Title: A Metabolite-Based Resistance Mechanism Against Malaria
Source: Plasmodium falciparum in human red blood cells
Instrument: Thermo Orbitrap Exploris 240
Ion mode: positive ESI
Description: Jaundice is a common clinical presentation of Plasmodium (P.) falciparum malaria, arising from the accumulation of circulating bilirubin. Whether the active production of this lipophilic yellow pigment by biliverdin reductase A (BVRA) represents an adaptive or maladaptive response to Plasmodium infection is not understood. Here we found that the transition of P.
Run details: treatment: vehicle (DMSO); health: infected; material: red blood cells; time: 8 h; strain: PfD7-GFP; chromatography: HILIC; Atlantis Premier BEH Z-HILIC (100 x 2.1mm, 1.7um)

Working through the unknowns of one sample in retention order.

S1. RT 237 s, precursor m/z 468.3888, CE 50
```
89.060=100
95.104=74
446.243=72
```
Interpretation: Composition C24H54NO7+; not identified further. A better scan would help confirm this.

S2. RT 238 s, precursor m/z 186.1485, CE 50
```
57.070=17 [C4H9+]
58.065=33 [C3H8N+]
71.086=14 [C5H11+]
186.148=100 [precursor]
```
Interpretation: Likely formula C10H19NO2 ([M+H]+, ion C10H20NO2+).

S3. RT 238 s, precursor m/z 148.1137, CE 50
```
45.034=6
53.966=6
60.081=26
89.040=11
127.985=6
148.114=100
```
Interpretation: Mass differences fit C3H9N to 89.040. Low-mass fragments fit 60.081 C3H10N+. Formula: undetermined. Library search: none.

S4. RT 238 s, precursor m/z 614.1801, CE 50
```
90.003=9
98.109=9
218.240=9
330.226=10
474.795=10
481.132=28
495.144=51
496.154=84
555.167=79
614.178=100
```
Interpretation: Ranked ion formulas (unconfirmed): C37H28NO8+ (score 0.27, explains 73%). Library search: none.

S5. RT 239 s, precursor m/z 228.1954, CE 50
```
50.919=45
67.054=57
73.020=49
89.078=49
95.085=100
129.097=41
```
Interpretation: Ion formula probably C13H26NO2+.

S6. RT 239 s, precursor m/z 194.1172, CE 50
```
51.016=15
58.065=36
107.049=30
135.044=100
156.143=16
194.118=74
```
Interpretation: Mass differences fit C3H9N to 135.044. Low-mass fragments fit 107.049 C7H7O+, 58.065 C3H8N+. Formula: undetermined. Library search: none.

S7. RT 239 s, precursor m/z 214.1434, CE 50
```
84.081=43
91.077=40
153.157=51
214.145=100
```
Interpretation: Ion formula probably C11H20NO3+. A better scan would help confirm this.

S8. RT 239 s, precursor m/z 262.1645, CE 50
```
61.933=21
85.028=100 [C4H5O2+]
136.005=29
259.206=26
```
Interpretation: Ion formula probably C12H24NO5+. A better scan would help confirm this.

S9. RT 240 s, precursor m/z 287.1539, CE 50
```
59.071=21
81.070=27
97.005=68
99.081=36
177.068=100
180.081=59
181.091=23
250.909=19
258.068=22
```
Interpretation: Low-mass fragments fit 99.081 C6H11O+, 81.070 C6H9+. Formula: undetermined. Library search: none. The spectrum may be mixed.

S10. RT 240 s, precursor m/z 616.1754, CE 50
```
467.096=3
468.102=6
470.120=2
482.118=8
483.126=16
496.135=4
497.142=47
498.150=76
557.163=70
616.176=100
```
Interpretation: Ranked ion formulas (unconfirmed): C28H30N3O13+ (score 0.09, explains 96%). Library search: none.

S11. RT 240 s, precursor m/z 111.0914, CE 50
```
50.901=2
70.065=19 [C4H8N+]
111.092=100 [precursor]
```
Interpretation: Composition C6H11N2+; not identified further. A better scan would help confirm this.

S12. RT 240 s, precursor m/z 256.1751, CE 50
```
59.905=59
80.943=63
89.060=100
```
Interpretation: Composition C10H26NO6+; not identified further. Another ion of the same compound would help confirm this.

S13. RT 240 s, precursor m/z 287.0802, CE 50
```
97.005=56 [CH6O3P+]
100.110=24
177.068=100 [C7H14O3P+]
180.081=100
181.089=32
```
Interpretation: Tentatively CCC1(COP(C)(=O)OC)COP(C)(=O)OC1 (C9H20O6P2, [M+H]+). A better scan would help confirm this.
Ranked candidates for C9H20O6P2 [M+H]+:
CCC1(COP(C)(=O)OC)COP(C)(=O)OC1, p=0.66
not listed, p=0.34

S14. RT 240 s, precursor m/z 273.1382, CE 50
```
154.866=36
167.073=99 [C12H9N+•]
180.081=100 [C13H10N+]
273.139=64 [precursor]
```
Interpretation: Ion formula probably C19H17N2+.
Ranked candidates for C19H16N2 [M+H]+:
N,N'-diphenylbenzenecarboximidamide, c1ccc(N=C(Nc2ccccc2)c2ccccc2)cc1, p=0.20
N-(benzhydrylideneamino)aniline, c1ccc(NN=C(c2ccccc2)c2ccccc2)cc1, p=0.03
not listed, p=0.77

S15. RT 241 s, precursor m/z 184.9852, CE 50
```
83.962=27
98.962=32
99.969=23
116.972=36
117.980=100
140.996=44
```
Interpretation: Likely inorganic or metal-containing ion.

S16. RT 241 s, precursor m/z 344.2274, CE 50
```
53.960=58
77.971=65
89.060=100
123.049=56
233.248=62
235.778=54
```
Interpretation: Tentatively heptaethylene glycol, OCCOCCOCCOCCOCCOCCOCCO (C14H30O8, [M+NH4]+). Much of the strong signal is not assigned to this ion.

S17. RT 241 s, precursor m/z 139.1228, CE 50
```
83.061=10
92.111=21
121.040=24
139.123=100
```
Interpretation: Composition C8H15N2+; not identified further. The spectrum may be mixed.

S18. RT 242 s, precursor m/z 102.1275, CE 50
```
44.050=5 [C2H6N+]
45.045=5
46.065=7 [C2H8N+]
74.096=11 [C4H12N+]
93.866=6
102.128=100 [precursor]
```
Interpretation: Tentatively Triethylamine, CCN(CC)CC (C6H15N, [M+H]+). Likely class: Organonitrogen compounds.
Ranked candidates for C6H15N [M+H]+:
Triethylamine, CCN(CC)CC, p=0.51
hexylamine, CCCCCCN, p=0.07
not listed, p=0.42

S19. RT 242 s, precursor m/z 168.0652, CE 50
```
46.052=19
60.004=16
88.872=20
150.055=100 [C8H8NO2+]
168.067=25 [precursor]
```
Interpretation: Likely formula C8H9NO3 ([M+H]+, ion C8H10NO3+).
Ranked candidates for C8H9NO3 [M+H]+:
5-oxo-3,6,7,8-tetrahydropyrrolizine-2-carboxylic acid, O=C(O)C1=CC2CCC(=O)N2C1, p=0.11
Pyridoxal, Cc1ncc(CO)c(C=O)c1O, p=0.04
4,5,6,7-tetrahydrofuro[3,2-b]pyridine-3-carboxylic acid, O=C(O)c1coc2c1NCCC2, p=0.04
not listed, p=0.81

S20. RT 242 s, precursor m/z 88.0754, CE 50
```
43.018=16 [C2H3O+]
60.993=11
70.065=35 [C4H8N+]
88.075=100 [precursor]
```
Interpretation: Likely formula C4H9NO ([M+H]+, ion C4H10NO+).
Ranked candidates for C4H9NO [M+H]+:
3-aminobut-3-en-2-ol, C=C(N)C(C)O, p=0.11
2-(1-Aziridinyl)ethanol, OCCN1CC1, p=0.07
(1-methylaziridin-2-yl)methanol, CN1CC1CO, p=0.04
not listed, p=0.78

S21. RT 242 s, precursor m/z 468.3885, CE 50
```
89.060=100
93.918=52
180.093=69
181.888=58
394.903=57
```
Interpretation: Ion formula probably C24H54NO7+. A better scan would help confirm this.

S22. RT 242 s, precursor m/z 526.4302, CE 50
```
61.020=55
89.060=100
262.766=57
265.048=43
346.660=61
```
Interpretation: Ion formula probably C27H60NO8+. A better scan would help confirm this. Much of the strong signal is not assigned to this ion.

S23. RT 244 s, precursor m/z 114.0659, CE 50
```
43.032=6
44.049=98 [C2H6N+]
68.049=9
70.891=7
86.071=10 [C3H8N3+]
95.084=6
98.022=7
114.066=100 [precursor]
```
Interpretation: [M+H]+ of C4H7N3O, probably Creatinine, CN1CC(=O)NC1=N.
Ranked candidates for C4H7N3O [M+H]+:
Creatinine, CN1CC(=O)NC1=N, p=0.84
not listed, p=0.16

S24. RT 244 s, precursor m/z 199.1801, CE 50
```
74.096=100 [C4H12N+]
97.994=22
128.941=22
140.909=25
```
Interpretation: Ion formula probably C11H23N2O+.
Ranked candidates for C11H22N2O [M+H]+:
1-butyl-3-cyclohexylurea, CCCCNC(=O)NC1CCCCC1, p=0.15
not listed, p=0.85

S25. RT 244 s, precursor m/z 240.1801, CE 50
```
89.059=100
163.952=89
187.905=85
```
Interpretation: Ion formula probably C10H26NO5+.

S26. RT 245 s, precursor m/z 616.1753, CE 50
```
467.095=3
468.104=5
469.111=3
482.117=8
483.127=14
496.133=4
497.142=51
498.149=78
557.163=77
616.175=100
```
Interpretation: Ranked ion formulas (unconfirmed): C24H36NNaO14P+ (score 0.37, explains 100%). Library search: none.

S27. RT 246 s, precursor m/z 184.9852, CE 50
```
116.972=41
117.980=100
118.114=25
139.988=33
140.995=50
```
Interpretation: Likely inorganic or metal-containing ion.

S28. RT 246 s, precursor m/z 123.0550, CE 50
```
76.094=6
80.049=19 [C5H6N+]
123.055=100 [precursor]
```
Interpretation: Likely formula C6H6N2O ([M+H]+, ion C6H7N2O+). A better scan would help confirm this.
Ranked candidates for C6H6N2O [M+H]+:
Nicotinamide, NC(=O)c1cccnc1, p=0.44
Isonicotinamide, NC(=O)c1ccncc1, p=0.09
not listed, p=0.47

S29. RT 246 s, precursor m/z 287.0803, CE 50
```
81.070=20 [C6H9+]
97.005=40 [CH6O3P+]
99.081=17 [C6H11O+]
177.067=75 [C7H14O3P+]
180.081=100
180.100=14
```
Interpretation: Ion formula probably C9H21O6P2+.
Ranked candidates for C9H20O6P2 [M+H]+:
CCC1(COP(C)(=O)OC)COP(C)(=O)OC1, p=0.38
not listed, p=0.62

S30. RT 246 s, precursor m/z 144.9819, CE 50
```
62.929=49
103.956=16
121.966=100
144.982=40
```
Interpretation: Likely inorganic or metal-containing ion.
